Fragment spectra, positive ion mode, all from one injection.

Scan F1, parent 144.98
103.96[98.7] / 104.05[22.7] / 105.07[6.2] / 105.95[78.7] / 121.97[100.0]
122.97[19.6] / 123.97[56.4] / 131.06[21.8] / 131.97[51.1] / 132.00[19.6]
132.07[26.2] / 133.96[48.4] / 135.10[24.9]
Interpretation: Likely inorganic or metal-containing ion. Elutes at 10.2 min.

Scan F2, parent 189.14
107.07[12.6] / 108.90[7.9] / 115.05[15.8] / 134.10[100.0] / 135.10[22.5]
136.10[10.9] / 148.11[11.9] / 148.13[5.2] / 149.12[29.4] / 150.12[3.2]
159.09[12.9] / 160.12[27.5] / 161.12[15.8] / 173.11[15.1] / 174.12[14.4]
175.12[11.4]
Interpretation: Best ion formula, uncertain: C12H17N2+. This scan alone may not settle the call. Elutes at 10.5 min.

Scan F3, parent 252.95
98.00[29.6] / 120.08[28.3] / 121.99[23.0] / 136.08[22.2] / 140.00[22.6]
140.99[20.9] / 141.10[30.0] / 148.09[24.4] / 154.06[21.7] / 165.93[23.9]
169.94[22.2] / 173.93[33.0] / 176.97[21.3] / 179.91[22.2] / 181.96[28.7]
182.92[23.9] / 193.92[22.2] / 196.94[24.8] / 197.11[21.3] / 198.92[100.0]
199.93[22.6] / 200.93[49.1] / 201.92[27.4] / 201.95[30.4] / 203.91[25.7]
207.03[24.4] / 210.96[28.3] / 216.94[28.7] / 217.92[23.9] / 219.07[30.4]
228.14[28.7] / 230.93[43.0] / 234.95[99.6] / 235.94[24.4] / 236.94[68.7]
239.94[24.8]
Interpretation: Likely inorganic or metal-containing ion. Elutes at 2.1 min.

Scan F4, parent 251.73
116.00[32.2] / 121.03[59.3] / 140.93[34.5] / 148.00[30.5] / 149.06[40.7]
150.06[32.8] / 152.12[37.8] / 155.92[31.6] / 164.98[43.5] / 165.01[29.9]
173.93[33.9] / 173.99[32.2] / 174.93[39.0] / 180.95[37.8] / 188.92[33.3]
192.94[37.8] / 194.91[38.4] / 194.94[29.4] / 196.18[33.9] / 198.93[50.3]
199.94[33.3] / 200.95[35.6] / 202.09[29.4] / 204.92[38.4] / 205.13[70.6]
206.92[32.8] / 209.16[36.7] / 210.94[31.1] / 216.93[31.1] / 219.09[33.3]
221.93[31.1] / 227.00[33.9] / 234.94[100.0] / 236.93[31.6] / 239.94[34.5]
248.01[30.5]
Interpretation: Likely inorganic or metal-containing ion. Elutes at 4.7 min.

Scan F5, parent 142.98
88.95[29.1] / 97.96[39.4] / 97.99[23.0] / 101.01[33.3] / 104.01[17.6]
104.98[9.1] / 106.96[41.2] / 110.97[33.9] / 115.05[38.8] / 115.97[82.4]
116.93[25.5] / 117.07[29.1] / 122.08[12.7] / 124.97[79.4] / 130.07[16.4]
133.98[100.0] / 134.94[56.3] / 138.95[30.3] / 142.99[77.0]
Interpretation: Likely inorganic or metal-containing ion. Elutes at 1.3 min.

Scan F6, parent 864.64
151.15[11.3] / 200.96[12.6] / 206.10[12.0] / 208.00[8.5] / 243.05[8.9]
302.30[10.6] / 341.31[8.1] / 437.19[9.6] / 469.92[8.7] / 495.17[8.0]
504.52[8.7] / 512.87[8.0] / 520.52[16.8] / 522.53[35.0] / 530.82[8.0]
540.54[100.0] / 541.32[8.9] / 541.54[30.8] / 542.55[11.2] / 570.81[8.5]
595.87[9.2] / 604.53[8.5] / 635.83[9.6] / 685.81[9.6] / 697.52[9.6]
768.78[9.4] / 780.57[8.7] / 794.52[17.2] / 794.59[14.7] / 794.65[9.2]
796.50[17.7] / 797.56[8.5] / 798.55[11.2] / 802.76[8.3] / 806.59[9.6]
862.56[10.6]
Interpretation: Best ion formula, uncertain: C46H90NO13+. Elutes at 9.6 min.

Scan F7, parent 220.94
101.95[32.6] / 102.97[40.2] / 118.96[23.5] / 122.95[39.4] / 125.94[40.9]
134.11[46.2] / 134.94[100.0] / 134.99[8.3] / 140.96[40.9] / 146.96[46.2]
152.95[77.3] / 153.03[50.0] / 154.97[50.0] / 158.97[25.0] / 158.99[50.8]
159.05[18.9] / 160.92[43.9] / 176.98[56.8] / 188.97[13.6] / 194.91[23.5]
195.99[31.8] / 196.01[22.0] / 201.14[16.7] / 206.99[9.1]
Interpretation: Likely inorganic or metal-containing ion. Elutes at 7.3 min.

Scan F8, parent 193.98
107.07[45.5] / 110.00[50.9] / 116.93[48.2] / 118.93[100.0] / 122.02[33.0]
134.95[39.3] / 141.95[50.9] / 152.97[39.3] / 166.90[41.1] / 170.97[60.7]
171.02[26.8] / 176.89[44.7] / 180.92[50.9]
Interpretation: Likely inorganic or metal-containing ion. Elutes at 4.9 min.

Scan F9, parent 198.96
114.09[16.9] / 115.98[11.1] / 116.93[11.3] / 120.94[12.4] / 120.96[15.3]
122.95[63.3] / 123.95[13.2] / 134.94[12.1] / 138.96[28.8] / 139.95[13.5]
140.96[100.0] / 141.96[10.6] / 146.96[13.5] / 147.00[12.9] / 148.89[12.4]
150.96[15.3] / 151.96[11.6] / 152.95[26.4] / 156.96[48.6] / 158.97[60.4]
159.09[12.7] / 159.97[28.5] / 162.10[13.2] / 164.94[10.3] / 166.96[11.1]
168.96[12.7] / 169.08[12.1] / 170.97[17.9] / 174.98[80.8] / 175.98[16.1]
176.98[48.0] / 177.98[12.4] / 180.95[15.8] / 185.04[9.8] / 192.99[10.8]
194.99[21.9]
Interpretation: Likely inorganic or metal-containing ion. Elutes at 6.6 min.

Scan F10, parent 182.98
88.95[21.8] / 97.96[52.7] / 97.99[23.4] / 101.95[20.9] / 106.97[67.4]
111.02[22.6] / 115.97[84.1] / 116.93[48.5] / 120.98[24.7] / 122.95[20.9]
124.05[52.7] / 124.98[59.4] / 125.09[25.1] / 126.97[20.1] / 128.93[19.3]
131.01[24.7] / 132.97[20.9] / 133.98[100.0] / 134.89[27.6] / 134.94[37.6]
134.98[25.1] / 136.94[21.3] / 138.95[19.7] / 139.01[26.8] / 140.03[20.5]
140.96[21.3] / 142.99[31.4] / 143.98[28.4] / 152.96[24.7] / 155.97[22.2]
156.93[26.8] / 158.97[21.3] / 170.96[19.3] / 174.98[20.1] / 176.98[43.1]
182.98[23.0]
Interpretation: Likely inorganic or metal-containing ion. Elutes at 2.0 min.

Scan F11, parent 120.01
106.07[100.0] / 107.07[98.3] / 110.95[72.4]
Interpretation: Best ion formula, uncertain: C3H6NO2S+. Elutes at 4.9 min.

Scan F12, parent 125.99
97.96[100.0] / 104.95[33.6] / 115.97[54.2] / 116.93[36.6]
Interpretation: Likely inorganic or metal-containing ion. Elutes at 5.2 min.

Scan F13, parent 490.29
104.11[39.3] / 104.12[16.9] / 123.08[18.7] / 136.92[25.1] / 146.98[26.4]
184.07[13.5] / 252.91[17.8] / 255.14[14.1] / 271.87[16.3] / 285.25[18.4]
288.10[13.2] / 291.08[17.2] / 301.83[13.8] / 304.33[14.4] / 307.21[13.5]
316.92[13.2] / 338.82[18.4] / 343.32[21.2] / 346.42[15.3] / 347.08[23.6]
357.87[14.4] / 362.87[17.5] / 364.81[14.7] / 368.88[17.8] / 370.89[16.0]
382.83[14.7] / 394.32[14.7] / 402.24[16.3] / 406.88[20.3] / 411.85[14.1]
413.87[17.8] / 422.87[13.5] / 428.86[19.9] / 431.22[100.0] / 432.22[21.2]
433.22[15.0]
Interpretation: Best ion formula, uncertain: C22H46NNaO7P+. This ion alone may not settle the call. Elutes at 5.7 min.

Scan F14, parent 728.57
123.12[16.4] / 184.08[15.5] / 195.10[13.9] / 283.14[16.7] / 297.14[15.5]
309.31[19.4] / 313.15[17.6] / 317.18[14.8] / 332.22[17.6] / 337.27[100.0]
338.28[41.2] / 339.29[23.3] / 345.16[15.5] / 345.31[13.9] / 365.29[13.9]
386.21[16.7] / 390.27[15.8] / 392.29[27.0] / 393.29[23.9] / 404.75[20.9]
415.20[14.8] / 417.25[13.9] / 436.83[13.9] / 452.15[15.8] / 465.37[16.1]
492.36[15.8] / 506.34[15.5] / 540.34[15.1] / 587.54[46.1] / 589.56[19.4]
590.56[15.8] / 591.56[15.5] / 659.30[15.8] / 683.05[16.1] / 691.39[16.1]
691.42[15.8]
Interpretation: Best ion formula, uncertain: C41H79NO7P+. This scan alone may not settle the call. Elutes at 8.2 min.

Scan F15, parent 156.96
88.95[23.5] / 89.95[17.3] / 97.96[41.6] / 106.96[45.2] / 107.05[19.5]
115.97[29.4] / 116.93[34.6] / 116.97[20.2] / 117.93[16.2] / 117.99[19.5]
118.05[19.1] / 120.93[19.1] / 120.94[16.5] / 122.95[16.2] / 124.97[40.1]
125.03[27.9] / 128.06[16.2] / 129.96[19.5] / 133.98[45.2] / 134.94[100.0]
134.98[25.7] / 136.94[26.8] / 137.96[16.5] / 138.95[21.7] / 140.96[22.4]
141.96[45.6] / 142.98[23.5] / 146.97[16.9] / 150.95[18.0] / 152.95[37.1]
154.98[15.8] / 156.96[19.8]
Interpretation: Likely inorganic or metal-containing ion. Elutes at 2.3 min.

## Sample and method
Sample origin: Homo sapiens
Mass spectrometer: maXis
Sample: method: Bruker maXis qTOF, positive mode, LC-MS/MS; clinical group: cystic fibrosis; extract: ethyl acetate then methanol; material: sputum
Data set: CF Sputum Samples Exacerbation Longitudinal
